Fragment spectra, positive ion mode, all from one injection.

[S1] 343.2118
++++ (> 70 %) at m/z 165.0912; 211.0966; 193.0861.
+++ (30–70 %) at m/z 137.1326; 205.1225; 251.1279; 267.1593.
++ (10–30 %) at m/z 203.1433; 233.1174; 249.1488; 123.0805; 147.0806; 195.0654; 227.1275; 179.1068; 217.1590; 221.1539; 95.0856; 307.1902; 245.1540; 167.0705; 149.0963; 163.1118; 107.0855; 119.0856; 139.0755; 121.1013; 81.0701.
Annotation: Ion C18H31O6+, likely [M+H]+ of C18H30O6; structure open. Elutes at 5.9 min.
Peak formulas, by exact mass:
- 81.0701 = C6H9+
- 95.0856 = C7H11+
- 107.0855 = C8H11+
- 119.0856 = C9H11+
- 121.1013 = C9H13+
- 123.0805 = C8H11O+
- 137.1326 = C10H17+
- 139.0755 = C8H11O2+
- 147.0806 = C10H11O+
- 149.0963 = C10H13O+
- 163.1118 = C11H15O+
- 165.0912 = C10H13O2+
- 167.0705 = C9H11O3+
- 179.1068 = C11H15O2+
- 211.0966 = C11H15O4+
- 217.1590 = C15H21O+
- 221.1539 = C14H21O2+
- 227.1275 = C12H19O4+
- 245.1540 = C16H21O2+ loss of C2H10O4
- 249.1488 = C15H21O3+ loss of C3H10O3
- 267.1593 = C15H23O4+ loss of C3H8O2
- 307.1902 = C18H27O4+ loss of 2 H2O

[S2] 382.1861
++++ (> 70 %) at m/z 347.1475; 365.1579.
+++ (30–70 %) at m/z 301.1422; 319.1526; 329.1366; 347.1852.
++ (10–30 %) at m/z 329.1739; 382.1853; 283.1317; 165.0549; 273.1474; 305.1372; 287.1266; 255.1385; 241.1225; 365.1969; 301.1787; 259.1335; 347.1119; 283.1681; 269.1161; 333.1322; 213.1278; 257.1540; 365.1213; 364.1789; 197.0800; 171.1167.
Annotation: The ion is C19H28NO7+. A better scan would help confirm this. Elutes at 6.0 min.

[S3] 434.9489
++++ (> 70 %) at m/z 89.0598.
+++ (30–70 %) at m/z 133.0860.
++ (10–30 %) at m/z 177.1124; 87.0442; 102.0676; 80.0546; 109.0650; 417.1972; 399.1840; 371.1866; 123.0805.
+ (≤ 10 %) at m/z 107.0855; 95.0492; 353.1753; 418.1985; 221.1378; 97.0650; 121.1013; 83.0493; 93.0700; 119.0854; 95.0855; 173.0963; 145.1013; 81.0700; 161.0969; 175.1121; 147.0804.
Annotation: Fragments with one fitting formula: 145.1013 C11H13+, 133.0860 C6H13O3+, 123.0805 C8H11O+, 121.1013 C9H13+, 119.0854 C9H11+, 109.0650 C7H9O+, 107.0855 C8H11+, 97.0650 C6H9O+, 95.0855 C7H11+, 95.0492 C6H7O+, 93.0700 C7H9+, 89.0598 C4H9O2+, 87.0442 C4H7O2+, 83.0493 C5H7O+, 81.0700 C6H9+. Possible markers: 133.0860 (polyethylene glycol unit), 89.0598 (polyethylene glycol unit). Elutes at 6.0 min.

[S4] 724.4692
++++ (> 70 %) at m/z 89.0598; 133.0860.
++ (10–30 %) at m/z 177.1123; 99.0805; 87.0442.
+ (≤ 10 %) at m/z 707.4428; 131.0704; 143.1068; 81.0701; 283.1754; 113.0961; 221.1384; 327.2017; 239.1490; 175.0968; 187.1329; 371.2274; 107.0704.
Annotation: Ion C32H70NO16+, likely [M+NH4]+ of C32H66O16; structure open. Elutes at 5.8 min.
Peak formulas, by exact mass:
- 81.0701 = C6H9+
- 87.0442 = C4H7O2+
- 89.0598 = C4H9O2+
- 99.0805 = C6H11O+
- 113.0961 = C7H13O+
- 131.0704 = C6H11O3+
- 133.0860 = C6H13O3+
- 143.1068 = C8H15O2+
- 177.1123 = C8H17O4+
- 283.1754 = C12H27O7+
- 707.4428 = C32H67O16+ loss of NH3

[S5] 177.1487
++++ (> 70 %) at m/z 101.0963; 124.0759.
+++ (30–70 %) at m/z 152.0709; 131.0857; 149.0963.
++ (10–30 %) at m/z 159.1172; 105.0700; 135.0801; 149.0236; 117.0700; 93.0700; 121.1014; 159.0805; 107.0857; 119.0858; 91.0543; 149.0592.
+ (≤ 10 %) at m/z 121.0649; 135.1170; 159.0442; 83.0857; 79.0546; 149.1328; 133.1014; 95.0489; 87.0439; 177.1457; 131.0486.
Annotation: Ion C9H21O3+, likely [M+H]+ of C9H20O3; structure open. Much of the strong signal is not assigned to this ion. Elutes at 5.7 min.

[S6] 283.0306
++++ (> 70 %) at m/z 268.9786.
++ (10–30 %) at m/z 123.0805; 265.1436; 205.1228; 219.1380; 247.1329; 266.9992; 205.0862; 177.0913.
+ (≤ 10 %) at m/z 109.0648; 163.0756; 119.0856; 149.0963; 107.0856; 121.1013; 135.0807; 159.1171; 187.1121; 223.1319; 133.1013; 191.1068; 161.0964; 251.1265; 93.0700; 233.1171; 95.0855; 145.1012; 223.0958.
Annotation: No annotation. Elutes at 6.0 min.

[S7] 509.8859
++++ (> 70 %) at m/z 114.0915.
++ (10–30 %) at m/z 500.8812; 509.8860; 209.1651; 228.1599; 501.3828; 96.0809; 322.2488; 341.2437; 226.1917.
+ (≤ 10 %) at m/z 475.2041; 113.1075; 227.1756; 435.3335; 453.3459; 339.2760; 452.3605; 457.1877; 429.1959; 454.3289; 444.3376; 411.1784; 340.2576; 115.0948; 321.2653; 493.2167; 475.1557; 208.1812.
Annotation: Fragments with one fitting formula: 114.0915 C6H12NO+, 113.1075 C6H13N2+, 96.0809 C6H10N+. Elutes at 5.8 min.

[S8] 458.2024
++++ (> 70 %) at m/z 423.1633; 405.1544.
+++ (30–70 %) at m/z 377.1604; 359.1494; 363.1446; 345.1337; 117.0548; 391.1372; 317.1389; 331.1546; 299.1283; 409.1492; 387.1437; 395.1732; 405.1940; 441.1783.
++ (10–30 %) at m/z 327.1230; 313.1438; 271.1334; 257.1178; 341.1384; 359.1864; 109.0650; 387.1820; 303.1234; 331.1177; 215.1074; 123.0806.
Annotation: Ion C21H32NO10+, likely [M+NH4]+ of C21H28O10; structure open. Elutes at 5.7 min.
Peak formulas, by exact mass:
- 109.0650 = C7H9O+
- 117.0548 = C5H9O3+
- 123.0806 = C8H11O+
- 215.1074 = C14H15O2+
- 299.1283 = C18H19O4+
- 313.1438 = C19H21O4+
- 317.1389 = C18H21O5+
- 327.1230 = C19H19O5+
- 331.1177 = C18H19O6+
- 331.1546 = C19H23O5+
- 341.1384 = C20H21O5+
- 345.1337 = C19H21O6+
- 359.1494 = C20H23O6+ loss of CH9NO4
- 363.1446 = C19H23O7+ loss of C2H9NO3
- 377.1604 = C20H25O7+ loss of CH7NO3
- 387.1437 = C21H23O7+ loss of H9NO3
- 405.1544 = C21H25O8+ loss of 2 H2O + NH3
- 409.1492 = C20H25O9+ loss of CH7NO

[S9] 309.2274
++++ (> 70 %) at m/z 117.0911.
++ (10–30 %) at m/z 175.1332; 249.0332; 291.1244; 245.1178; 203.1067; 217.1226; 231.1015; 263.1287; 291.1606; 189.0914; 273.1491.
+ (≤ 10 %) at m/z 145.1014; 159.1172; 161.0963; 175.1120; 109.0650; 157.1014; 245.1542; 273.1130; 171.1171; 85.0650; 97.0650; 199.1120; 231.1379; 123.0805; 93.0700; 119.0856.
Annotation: [M+H]+ of C15H32O6; a weak lead is PPG (5), CC(O)COC(C)COC(C)COC(C)COC(C)CO or something close to it. Elutes at 5.5 min.

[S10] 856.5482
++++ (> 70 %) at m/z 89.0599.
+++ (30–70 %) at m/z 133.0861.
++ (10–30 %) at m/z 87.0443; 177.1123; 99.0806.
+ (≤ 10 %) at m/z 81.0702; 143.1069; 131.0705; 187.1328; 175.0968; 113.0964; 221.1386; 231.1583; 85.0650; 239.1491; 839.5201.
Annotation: Best ion formula, uncertain: C38H82NO19+. Elutes at 6.1 min.
Possible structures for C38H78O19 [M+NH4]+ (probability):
- CCC(CO)(COCCOCCOCCOCCOCCOCCOCCOCCO)COCCOCCOCCOCCOCCOCCOCCOCCO (in silico) (0.08)
- OCCOCCOCCOCCOCCOCCOCCOCCOCCCCOCCOCCOCCOCCOCCOCCOCCOCCOCCO (0.04)
- not listed (0.88)
Peak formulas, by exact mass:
- 81.0702 = C6H9+
- 87.0443 = C4H7O2+
- 89.0599 = C4H9O2+
- 99.0806 = C6H11O+
- 131.0705 = C6H11O3+
- 133.0861 = C6H13O3+
- 143.1069 = C8H15O2+
- 177.1123 = C8H17O4+
- 187.1328 = C10H19O3+

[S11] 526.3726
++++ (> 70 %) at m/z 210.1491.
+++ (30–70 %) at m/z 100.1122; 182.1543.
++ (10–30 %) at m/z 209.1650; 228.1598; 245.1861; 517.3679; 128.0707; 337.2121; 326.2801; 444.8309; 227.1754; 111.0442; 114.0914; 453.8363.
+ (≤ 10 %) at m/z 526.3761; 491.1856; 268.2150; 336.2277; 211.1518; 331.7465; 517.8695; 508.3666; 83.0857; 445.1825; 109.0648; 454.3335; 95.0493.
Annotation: Fragments with one fitting formula: 128.0707 C6H10NO2+, 114.0914 C6H12NO+, 111.0442 C6H7O2+, 109.0648 C7H9O+, 100.1122 C6H14N+, 95.0493 C6H7O+, 83.0857 C6H11+. Elutes at 6.1 min.

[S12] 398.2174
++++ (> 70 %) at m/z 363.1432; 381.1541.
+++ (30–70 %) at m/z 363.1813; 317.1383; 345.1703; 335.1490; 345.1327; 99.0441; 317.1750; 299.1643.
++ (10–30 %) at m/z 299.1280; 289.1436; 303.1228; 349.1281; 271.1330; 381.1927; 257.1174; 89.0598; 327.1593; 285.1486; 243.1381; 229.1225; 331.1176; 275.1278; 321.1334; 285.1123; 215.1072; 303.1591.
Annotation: Ion C20H32NO7+, likely [M+NH4]+ of C20H28O7; structure open. Elutes at 6.0 min.
Peak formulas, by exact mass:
- 89.0598 = C4H9O2+
- 99.0441 = C5H7O2+
- 215.1072 = C14H15O2+
- 271.1330 = C17H19O3+
- 285.1123 = C17H17O4+
- 285.1486 = C18H21O3+
- 289.1436 = C17H21O4+
- 299.1280 = C18H19O4+ loss of C2H13NO3
- 299.1643 = C19H23O3+ loss of CH9NO4
- 303.1228 = C17H19O5+ loss of C3H13NO2
- 303.1591 = C18H23O4+ loss of C2H9NO3
- 317.1383 = C18H21O5+ loss of C2H11NO2
- 317.1750 = C19H25O4+ loss of CH7NO3
- 321.1334 = C17H21O6+ loss of C3H11NO
- 327.1593 = C20H23O4+ loss of H9NO3
- 335.1490 = C18H23O6+ loss of C2H9NO
- 345.1703 = C20H25O5+ loss of 2 H2O + NH3
- 363.1813 = C20H27O6+ loss of H2O + NH3
- 381.1927 = C20H29O7+ loss of NH3

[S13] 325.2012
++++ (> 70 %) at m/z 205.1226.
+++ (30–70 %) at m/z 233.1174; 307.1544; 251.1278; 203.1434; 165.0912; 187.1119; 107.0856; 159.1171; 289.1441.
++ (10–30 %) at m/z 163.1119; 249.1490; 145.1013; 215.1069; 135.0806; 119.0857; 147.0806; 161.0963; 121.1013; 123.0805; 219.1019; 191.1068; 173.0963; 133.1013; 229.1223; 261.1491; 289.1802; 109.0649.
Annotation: Ion C18H29O5+, likely [M+H]+ of C18H28O5; structure open. Elutes at 5.8 min.
Peak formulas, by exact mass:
- 107.0856 = C8H11+
- 109.0649 = C7H9O+
- 119.0857 = C9H11+
- 121.1013 = C9H13+
- 123.0805 = C8H11O+
- 133.1013 = C10H13+
- 135.0806 = C9H11O+
- 145.1013 = C11H13+
- 147.0806 = C10H11O+
- 159.1171 = C12H15+
- 161.0963 = C11H13O+
- 163.1119 = C11H15O+
- 165.0912 = C10H13O2+
- 173.0963 = C12H13O+
- 191.1068 = C12H15O2+
- 203.1434 = C14H19O+
- 205.1226 = C13H17O2+
- 229.1223 = C15H17O2+ loss of C3H12O3
- 249.1490 = C15H21O3+ loss of C3H8O2
- 251.1278 = C14H19O4+ loss of C4H10O
- 261.1491 = C16H21O3+ loss of C2H8O2
- 289.1802 = C18H25O3+ loss of 2 H2O

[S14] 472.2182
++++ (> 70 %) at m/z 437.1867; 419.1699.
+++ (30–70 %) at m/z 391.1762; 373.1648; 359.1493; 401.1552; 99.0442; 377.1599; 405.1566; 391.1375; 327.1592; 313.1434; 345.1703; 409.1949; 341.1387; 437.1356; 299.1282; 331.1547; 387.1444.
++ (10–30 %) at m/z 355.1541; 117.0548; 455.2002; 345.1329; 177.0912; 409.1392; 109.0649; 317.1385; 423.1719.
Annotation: The ion is C22H34NO10+. Elutes at 5.7 min.
Peak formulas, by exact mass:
- 99.0442 = C5H7O2+
- 109.0649 = C7H9O+
- 117.0548 = C5H9O3+
- 177.0912 = C11H13O2+
- 313.1434 = C19H21O4+
- 327.1592 = C20H23O4+
- 331.1547 = C19H23O5+
- 341.1387 = C20H21O5+
- 345.1329 = C19H21O6+
- 345.1703 = C20H25O5+
- 355.1541 = C21H23O5+
- 359.1493 = C20H23O6+
- 373.1648 = C21H25O6+ loss of CH9NO4
- 377.1599 = C20H25O7+ loss of C2H9NO3
- 387.1444 = C21H23O7+ loss of CH11NO3
- 391.1762 = C21H27O7+ loss of CH7NO3
- 419.1699 = C22H27O8+ loss of 2 H2O + NH3

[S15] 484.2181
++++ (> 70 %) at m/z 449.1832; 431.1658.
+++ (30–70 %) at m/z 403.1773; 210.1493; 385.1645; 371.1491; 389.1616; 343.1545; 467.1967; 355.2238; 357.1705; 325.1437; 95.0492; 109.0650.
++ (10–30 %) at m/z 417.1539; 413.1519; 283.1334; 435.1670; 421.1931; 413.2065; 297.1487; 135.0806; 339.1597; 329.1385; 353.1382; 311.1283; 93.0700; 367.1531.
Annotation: The ion is C23H34NO10+. Elutes at 5.9 min.
Peak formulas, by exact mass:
- 93.0700 = C7H9+
- 95.0492 = C6H7O+
- 109.0650 = C7H9O+
- 135.0806 = C9H11O+
- 210.1493 = C12H20NO2+
- 325.1437 = C20H21O4+
- 339.1597 = C21H23O4+
- 343.1545 = C20H23O5+
- 353.1382 = C21H21O5+
- 357.1705 = C21H25O5+
- 367.1531 = C22H23O5+
- 371.1491 = C21H23O6+
- 385.1645 = C22H25O6+ loss of CH9NO4
- 413.2065 = C20H31NO8+•
- 417.1539 = C22H25O8+ loss of CH9NO2
- 435.1670 = C22H27O9+ loss of CH7NO

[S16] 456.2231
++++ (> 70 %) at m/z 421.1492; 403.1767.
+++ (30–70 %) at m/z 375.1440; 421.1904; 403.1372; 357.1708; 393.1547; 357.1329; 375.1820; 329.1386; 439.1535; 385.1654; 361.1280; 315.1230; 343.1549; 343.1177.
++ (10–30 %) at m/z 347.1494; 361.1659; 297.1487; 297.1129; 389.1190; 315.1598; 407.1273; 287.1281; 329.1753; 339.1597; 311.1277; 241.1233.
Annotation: Ion C22H34NO9+, likely [M+NH4]+ of C22H30O9; structure open. Elutes at 5.5 min.
Peak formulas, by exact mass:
- 241.1233 = C16H17O2+
- 297.1487 = C19H21O3+
- 311.1277 = C19H19O4+
- 315.1598 = C19H23O4+
- 329.1386 = C19H21O5+
- 329.1753 = C20H25O4+
- 339.1597 = C21H23O4+
- 343.1177 = C19H19O6+
- 343.1549 = C20H23O5+
- 347.1494 = C19H23O6+
- 357.1329 = C20H21O6+ loss of C2H13NO3
- 357.1708 = C21H25O5+ loss of CH9NO4
- 361.1280 = C19H21O7+ loss of C3H13NO2
- 361.1659 = C20H25O6+ loss of C2H9NO3
- 375.1440 = C20H23O7+ loss of C2H11NO2
- 375.1820 = C21H27O6+ loss of CH7NO3
- 385.1654 = C22H25O6+ loss of H9NO3
- 393.1547 = C20H25O8+ loss of C2H9NO
- 403.1767 = C22H27O7+ loss of 2 H2O + NH3

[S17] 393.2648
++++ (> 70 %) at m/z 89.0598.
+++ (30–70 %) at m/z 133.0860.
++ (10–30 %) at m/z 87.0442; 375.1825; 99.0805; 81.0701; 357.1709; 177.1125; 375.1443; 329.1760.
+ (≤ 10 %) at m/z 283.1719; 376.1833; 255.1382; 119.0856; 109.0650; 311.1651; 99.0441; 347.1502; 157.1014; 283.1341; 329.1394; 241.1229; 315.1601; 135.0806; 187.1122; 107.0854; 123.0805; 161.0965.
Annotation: Best ion formula, uncertain: C23H37O5+. Elutes at 6.0 min.
Peak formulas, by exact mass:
- 81.0701 = C6H9+
- 87.0442 = C4H7O2+
- 99.0441 = C5H7O2+
- 99.0805 = C6H11O+
- 107.0854 = C8H11+
- 109.0650 = C7H9O+
- 119.0856 = C9H11+
- 123.0805 = C8H11O+
- 135.0806 = C9H11O+
- 157.1014 = C12H13+
- 161.0965 = C11H13O+
- 187.1122 = C13H15O+

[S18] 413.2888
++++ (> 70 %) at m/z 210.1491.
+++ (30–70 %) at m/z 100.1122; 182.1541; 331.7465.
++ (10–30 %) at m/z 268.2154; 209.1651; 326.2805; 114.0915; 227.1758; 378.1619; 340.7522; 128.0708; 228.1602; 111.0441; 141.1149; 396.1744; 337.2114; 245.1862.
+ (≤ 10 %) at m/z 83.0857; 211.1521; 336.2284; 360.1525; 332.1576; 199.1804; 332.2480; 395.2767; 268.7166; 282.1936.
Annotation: Fragments with one fitting formula: 128.0708 C6H10NO2+, 114.0915 C6H12NO+, 111.0441 C6H7O2+, 100.1122 C6H14N+, 83.0857 C6H11+. Elutes at 5.8 min.

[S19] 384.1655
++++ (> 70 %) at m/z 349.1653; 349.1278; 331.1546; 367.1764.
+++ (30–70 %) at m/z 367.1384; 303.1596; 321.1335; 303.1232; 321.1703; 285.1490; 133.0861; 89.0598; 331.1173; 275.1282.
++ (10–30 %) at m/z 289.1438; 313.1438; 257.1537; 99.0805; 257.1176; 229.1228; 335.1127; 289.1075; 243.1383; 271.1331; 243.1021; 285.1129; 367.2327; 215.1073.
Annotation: Ion C18H26NO8+, likely [M+NH4]+ of C18H22O8; structure open. Elutes at 5.7 min.
Peak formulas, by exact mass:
- 89.0598 = C4H9O2+
- 99.0805 = C6H11O+
- 133.0861 = C6H13O3+
- 215.1073 = C14H15O2+
- 229.1228 = C15H17O2+
- 243.1021 = C15H15O3+
- 243.1383 = C16H19O2+
- 257.1176 = C16H17O3+
- 257.1537 = C17H21O2+
- 271.1331 = C17H19O3+
- 275.1282 = C16H19O4+
- 285.1129 = C17H17O4+ loss of CH9NO4
- 289.1075 = C16H17O5+ loss of C2H9NO3
- 289.1438 = C17H21O4+ loss of CH5NO4
- 303.1232 = C17H19O5+ loss of CH7NO3
- 321.1335 = C17H21O6+ loss of CH5NO2
- 331.1173 = C18H19O6+ loss of 2 H2O + NH3
- 335.1127 = C17H19O7+ loss of CH7NO
- 349.1278 = C18H21O7+ loss of H2O + NH3
- 367.1384 = C18H23O8+ loss of NH3

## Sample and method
Source given for the study: environmental samples
MS platform: Q Exactive
Study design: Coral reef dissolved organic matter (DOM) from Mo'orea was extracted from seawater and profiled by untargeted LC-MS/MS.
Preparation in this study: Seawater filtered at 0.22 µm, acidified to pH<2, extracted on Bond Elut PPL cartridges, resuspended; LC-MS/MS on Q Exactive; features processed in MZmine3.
Method: Q Exactive LC-MS/MS, PPL extract
Material: seawater DOM (PPL extract)
Setting: coral reef, Mo'orea
Data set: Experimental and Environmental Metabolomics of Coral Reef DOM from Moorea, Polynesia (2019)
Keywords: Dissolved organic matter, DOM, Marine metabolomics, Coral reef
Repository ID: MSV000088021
